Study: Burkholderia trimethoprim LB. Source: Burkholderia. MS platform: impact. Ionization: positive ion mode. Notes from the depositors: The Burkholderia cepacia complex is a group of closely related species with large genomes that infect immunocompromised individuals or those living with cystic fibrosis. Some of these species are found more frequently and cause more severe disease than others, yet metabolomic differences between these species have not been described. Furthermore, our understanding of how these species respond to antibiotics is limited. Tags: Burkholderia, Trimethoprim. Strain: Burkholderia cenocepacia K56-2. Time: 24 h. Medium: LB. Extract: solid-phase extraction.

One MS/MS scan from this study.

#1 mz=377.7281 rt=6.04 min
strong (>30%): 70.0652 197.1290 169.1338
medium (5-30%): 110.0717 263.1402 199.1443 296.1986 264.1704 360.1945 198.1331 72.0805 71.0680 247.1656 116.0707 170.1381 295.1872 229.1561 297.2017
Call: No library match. Formula: undetermined. Low-mass fragments fit 169.1338 C9H17N2O+, 116.0707 C5H10NO2+, 72.0805 C4H10N+, 70.0652 C4H8N+.
